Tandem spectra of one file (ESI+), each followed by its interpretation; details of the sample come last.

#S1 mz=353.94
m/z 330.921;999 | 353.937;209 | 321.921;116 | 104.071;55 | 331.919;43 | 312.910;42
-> Reads as inorganic or metal-containing ion. tR 327 s.

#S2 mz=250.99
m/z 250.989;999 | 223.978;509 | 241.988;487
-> Reads as inorganic or metal-containing ion. tR 340 s.

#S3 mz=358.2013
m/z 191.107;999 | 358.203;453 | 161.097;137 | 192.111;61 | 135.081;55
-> Small ions: 135.081 C9H11O+. No confident formula. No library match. tR 326 s.

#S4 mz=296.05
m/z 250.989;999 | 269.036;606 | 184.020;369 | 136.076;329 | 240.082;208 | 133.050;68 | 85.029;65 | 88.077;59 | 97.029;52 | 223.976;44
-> Small ions: 88.077 C4H10NO+, 85.029 C4H5O2+. No confident formula. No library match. tR 337 s.

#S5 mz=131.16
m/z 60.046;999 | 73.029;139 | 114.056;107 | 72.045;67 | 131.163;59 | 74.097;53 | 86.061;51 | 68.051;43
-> No confident formula. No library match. tR 325 s.

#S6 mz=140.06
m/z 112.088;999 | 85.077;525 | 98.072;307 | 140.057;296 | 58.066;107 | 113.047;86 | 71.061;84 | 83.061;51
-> Small ions: 83.061 C4H7N2+. No confident formula. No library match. tR 327 s.

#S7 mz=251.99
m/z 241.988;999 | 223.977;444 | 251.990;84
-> Reads as inorganic or metal-containing ion. tR 338 s.

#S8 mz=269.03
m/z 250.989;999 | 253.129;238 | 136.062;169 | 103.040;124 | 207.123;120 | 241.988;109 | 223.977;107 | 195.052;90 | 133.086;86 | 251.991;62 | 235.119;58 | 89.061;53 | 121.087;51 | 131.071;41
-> Reads as inorganic or metal-containing ion. This scan alone may not settle the call. tR 333 s.

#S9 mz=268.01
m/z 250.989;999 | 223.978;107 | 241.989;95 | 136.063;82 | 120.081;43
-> Reads as inorganic or metal-containing ion. This scan alone may not settle the call. tR 342 s.

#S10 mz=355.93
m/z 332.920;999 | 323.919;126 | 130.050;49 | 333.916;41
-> Reads as inorganic or metal-containing ion. tR 334 s.

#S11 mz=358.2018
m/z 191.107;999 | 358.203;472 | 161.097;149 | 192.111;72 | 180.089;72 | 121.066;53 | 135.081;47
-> Small ions: 121.066 C8H9O+. No confident formula. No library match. tR 337 s.

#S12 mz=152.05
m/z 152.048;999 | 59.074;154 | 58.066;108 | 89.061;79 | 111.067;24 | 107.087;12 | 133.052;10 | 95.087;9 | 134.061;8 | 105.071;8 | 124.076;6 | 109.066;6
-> Small ions: 89.061 C4H9O2+. No confident formula. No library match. tR 329 s.

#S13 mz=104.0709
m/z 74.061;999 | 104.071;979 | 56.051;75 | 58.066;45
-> Small ions: 74.061 C3H8NO+. No confident formula. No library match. tR 327 s.

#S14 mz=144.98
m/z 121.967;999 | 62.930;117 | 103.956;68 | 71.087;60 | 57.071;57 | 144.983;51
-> Reads as inorganic or metal-containing ion. This scan alone may not settle the call. tR 329 s.

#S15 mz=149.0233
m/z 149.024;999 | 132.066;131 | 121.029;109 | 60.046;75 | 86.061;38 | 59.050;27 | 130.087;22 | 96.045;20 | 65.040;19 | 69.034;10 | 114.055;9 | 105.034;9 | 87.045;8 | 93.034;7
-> Small ions: 114.055 C5H8NO2+, 93.034 C6H5O+, 87.045 C4H7O2+, 86.061 C4H8NO+, 69.034 C4H5O+. No confident formula. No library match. tR 329 s.

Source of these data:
Species: Avena barbata
Acquired on: Q Exactive
Study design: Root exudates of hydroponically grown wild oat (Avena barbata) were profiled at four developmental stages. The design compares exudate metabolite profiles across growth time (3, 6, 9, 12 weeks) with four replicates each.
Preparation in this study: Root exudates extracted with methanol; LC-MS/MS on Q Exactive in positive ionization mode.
Material: root exudate
Method: positive mode, MS/MS, Q Exactive
Setting: hydroponic culture
Time: 12 weeks
Extract: methanol
Title: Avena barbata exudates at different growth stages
Tags: Plant exudates, LCMS, Avena
Accession: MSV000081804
